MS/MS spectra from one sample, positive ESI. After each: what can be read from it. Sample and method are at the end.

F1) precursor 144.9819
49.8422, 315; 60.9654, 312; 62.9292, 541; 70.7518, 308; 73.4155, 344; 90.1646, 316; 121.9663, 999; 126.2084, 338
Likely inorganic or metal-containing ion. A better scan would help confirm this. (p = 0.78) The spectrum may be mixed. Retention time: 10.8 min. CE 50.

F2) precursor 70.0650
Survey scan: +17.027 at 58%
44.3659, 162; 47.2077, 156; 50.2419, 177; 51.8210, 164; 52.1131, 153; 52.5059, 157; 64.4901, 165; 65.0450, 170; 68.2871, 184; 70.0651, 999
Composition C4H8N+; not identified further. Possibly formed in the source. Some main peaks are unassigned, so the spectrum may be mixed. Retention time: 10.8 min. CE 50.

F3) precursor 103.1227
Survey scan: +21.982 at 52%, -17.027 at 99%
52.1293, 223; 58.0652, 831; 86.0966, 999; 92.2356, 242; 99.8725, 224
Ion C5H15N2+, likely [M+H]+ of C5H14N2; structure open. Class: Organonitrogen compounds. (p = 0.93). Retention time: 10.8 min. CE 50.
Peaks: 58.0652 C3H8N+ loss of C2H7N; 86.0966 C5H12N+ loss of NH3
Candidates for C5H14N2 [M+H]+, with the chance of each: 25% Dimethylaminopropylamine, CN(C)CCCN; 9% N-Isopropylethylenediamine, CC(C)NCCN; 7% 2-N'-ethylpropane-2,2-diamine, CCNC(C)(C)N; 59% not listed

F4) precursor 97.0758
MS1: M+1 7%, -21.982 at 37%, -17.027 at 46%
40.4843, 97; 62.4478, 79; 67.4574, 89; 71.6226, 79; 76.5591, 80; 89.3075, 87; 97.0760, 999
Composition C5H9N2+; not identified further. A better scan would help confirm this. Retention time: 10.8 min. CE 50.

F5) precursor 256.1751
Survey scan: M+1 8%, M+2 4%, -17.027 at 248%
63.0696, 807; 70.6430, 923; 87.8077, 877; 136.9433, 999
Ion formula probably C10H26NO6+. This ion alone may not settle the call. Some main peaks are unassigned, so the spectrum may be mixed. Retention time: 10.8 min. CE 50.

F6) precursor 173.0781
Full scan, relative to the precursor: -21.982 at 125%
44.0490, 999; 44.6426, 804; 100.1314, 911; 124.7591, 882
Composition C6H14NaO4+; not identified further. This ion alone may not settle the call. Some main peaks are unassigned, so the spectrum may be mixed. Retention time: 10.8 min. CE 50.

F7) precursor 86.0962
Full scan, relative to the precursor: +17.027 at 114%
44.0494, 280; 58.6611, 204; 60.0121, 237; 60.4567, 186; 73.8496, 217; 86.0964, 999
Composition C5H12N+; not identified further. Retention time: 10.8 min. CE 50.

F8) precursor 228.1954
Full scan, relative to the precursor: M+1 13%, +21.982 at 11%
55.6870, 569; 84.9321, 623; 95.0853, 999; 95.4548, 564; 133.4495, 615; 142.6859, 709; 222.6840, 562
Composition C13H26NO2+; not identified further. A better scan would help confirm this. Some main peaks are unassigned, so the spectrum may be mixed. Retention time: 10.8 min. CE 50.

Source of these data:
MS platform: Thermo Orbitrap Exploris 240
Sample: run type: blank
Data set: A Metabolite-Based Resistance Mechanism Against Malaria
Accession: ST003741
